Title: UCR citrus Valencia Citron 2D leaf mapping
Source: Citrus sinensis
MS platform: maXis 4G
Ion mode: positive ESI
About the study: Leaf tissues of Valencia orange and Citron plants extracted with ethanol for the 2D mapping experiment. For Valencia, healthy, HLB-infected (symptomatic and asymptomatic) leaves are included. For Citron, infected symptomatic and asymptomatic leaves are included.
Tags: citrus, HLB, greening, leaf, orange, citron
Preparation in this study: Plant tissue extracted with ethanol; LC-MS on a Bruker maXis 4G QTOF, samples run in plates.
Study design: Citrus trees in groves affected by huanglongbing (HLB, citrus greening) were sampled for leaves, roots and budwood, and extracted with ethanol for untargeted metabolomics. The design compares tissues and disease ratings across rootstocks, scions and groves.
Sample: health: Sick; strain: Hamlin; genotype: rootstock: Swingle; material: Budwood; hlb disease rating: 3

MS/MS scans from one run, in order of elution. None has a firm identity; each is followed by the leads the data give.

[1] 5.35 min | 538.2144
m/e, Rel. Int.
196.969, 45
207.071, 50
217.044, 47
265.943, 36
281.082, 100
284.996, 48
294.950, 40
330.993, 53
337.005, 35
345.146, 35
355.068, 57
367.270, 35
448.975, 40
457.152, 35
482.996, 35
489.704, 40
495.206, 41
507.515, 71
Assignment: Tentative composition C30H33O9+. What was isolated is the M+1 isotope of that ion.

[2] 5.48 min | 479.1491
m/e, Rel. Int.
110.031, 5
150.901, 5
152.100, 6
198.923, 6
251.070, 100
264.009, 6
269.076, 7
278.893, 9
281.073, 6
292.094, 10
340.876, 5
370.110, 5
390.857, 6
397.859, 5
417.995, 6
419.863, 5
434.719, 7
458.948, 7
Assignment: The ion is C28H24NaO6+. A better scan would help confirm this.

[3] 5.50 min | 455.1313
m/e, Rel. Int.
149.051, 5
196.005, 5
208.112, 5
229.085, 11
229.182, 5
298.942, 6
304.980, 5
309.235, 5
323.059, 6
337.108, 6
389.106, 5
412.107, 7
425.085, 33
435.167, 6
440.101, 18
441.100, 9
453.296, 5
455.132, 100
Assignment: Tentative composition C22H24NaO9+. A better scan would help confirm this.

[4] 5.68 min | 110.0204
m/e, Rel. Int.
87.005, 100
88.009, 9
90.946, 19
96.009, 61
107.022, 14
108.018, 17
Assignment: No confident match or formula.

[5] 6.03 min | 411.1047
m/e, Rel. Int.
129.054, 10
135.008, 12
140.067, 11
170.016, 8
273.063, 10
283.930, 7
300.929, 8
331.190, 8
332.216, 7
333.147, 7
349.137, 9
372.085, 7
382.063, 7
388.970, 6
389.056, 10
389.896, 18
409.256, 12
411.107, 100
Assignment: Tentative composition C20H20NaO8+. A better scan would help confirm this.

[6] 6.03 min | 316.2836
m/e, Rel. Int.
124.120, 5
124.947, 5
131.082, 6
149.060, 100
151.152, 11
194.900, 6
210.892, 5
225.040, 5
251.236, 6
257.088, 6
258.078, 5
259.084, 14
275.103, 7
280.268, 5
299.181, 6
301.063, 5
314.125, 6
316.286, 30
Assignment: The ion is C18H38NO3+. A better scan would help confirm this.

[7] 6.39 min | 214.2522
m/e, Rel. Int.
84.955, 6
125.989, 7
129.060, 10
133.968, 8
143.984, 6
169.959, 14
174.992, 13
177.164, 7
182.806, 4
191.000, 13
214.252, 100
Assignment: Tentative composition C14H32N+.

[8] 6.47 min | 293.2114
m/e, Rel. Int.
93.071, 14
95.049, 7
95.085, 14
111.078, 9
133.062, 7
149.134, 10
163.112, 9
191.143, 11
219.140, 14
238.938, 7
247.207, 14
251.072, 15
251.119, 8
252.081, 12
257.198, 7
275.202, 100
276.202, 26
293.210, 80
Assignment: C18H29O3+; most likely C18H28O3 as [M+H]+. No structure assigned.
Fragment ions: 93.071 C7H9+ | 95.049 C6H7O+ | 95.085 C7H11+ | 163.112 C11H15O+ | 191.143 C13H19O+ | 219.140 C14H19O2+ (C4H10O lost) | 247.207 C17H27O+ (CH2O2 lost) | 275.202 C18H27O2+ (H2O lost) | 293.210 precursor

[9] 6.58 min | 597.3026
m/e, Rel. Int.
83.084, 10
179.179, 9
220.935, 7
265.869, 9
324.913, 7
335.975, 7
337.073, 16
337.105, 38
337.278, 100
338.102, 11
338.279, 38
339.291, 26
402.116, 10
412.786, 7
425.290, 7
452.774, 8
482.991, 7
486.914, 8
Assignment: Tentative composition C27H50O12P+.

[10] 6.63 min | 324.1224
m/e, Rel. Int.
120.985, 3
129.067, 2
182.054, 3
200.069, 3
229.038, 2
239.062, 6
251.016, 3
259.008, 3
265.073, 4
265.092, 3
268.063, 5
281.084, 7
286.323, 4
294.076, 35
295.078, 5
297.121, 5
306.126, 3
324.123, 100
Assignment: Tentative composition C19H18NO4+.
Fragment ions: 200.069 C12H10NO2+ | 294.076 C17H12NO4+ (C2H6 lost) | 324.123 precursor

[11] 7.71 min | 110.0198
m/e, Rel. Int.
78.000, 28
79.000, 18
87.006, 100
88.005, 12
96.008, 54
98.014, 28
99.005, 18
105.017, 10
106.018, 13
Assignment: Probably not a sample metabolite as such: magnesium adduct ion, MgC2H7O2Na+. A better scan would help confirm this.

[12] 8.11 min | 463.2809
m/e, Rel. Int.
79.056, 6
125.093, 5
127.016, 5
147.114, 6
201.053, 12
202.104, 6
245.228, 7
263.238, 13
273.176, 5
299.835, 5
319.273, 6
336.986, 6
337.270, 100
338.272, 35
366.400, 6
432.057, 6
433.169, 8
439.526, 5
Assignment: Tentative composition C23H44O7P+.

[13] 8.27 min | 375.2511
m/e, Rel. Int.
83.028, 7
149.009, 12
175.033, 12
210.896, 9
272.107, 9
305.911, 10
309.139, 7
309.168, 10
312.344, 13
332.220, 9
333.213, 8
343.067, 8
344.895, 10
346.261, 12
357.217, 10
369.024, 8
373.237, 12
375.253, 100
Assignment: The ion is C21H36NaO4+. Another ion of the same compound would help confirm this.

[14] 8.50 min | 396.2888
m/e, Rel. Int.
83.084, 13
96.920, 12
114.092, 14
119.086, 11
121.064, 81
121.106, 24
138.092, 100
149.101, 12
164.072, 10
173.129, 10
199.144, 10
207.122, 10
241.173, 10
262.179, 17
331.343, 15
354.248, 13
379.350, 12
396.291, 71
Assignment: Tentative composition C26H38NO2+.
Fragment ions: 114.092 C6H12NO+ | 119.086 C9H11+ | 121.064 C8H9O+ | 138.092 C8H12NO+ | 262.179 C16H24NO2+ | 396.291 precursor
Possible structures for C26H37NO2 [M+H]+ (probability): N-[2-(4-hydroxyphenyl)ethyl]-7-(4-pentylphenyl)heptanamide, CCCCCc1ccc(CCCCCCC(=O)NCCc2ccc(O)cc2)cc1: 14% | something else: 86%

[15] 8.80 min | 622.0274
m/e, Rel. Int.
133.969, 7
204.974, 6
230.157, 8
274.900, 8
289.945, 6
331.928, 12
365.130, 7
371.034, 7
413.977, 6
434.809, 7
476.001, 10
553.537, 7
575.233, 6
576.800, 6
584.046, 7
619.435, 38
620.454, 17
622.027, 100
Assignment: Not annotated.

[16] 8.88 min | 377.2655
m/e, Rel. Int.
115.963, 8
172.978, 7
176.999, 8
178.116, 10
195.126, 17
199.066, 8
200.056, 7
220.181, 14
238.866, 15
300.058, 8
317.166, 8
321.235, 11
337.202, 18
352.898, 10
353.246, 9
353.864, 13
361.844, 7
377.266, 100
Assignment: Tentative composition C21H38NaO4+. Another ion of the same compound would help confirm this.

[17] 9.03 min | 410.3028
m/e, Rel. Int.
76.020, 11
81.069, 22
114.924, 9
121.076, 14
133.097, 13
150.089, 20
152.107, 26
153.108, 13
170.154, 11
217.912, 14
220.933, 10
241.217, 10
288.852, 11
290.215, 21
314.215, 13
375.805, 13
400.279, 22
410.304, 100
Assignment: The ion is C27H40NO2+. A better scan would help confirm this.

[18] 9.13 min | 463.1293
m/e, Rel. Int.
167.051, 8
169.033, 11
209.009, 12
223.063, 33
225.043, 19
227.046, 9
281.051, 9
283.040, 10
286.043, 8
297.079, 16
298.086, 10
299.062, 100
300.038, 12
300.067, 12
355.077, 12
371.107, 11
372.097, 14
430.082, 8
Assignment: Tentative composition C23H22F3N2O3S+.
Fragment ions: 209.009 C7H7F2O3S+ | 297.079 C12H16F3O3S+ | 371.107 C22H18F3S+ (CH4N2O3 lost)

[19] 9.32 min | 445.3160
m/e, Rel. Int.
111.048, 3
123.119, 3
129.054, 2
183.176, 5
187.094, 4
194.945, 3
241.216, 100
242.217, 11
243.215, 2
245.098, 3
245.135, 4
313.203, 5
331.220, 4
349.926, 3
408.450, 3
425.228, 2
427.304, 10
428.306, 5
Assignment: Tentative composition C24H45O7+. Another ion of the same compound would help confirm this.
Fragment ions: 183.176 C12H23O+ | 241.216 C15H29O2+ | 313.203 C17H29O5+ | 427.304 C24H43O6+ (H2O lost)

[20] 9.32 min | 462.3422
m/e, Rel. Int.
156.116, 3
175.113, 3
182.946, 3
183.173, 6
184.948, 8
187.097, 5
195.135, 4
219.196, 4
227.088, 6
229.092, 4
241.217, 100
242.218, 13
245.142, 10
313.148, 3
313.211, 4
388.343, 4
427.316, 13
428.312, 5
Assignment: Tentative composition C24H48NO7+. A better scan would help confirm this.
Fragment ions: 183.173 C12H23O+ | 187.097 C9H15O4+ | 241.217 C15H29O2+ | 388.343 C22H46NO4+ (C2H2O3 lost)

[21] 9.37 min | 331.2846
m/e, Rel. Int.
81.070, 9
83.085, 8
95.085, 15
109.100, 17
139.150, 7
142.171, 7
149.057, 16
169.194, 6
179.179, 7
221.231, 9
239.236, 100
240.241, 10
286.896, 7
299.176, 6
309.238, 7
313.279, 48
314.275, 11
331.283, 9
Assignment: C19H39O4+; most likely C19H38O4 as [M+H]+. No structure assigned.
Fragment ions: 81.070 C6H9+ | 83.085 C6H11+ | 95.085 C7H11+ | 109.100 C8H13+ | 169.194 C12H25+ | 179.179 C13H23+ | 239.236 C16H31O+ (C3H8O3 lost) | 331.283 precursor

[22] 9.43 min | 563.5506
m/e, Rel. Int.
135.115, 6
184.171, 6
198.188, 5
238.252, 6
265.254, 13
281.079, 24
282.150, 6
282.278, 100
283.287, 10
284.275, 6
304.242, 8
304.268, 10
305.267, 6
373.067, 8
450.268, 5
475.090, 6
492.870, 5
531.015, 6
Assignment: The ion is C36H71N2O2+. A better scan would help confirm this.
Fragment ions: 184.171 C11H22NO+ | 238.252 C16H32N+ | 265.254 C18H33O+ | 282.278 C18H36NO+

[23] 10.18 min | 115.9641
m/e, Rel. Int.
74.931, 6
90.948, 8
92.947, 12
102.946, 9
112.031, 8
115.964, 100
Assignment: Likely inorganic or metal-containing ion. A better scan would help confirm this.

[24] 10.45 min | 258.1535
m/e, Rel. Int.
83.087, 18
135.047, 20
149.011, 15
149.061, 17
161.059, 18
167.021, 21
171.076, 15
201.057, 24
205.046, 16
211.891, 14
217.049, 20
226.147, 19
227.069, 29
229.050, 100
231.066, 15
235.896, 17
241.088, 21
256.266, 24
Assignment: Low-mass fragments fit 83.087 C6H11+.

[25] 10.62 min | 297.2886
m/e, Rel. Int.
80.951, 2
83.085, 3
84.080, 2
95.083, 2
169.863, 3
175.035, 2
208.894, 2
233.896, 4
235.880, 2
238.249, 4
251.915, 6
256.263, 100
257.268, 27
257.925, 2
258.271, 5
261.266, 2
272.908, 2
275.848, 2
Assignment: The ion is C18H37N2O+. A better scan would help confirm this.
Fragment ions: 256.263 C16H34NO+ (C2H3N lost)
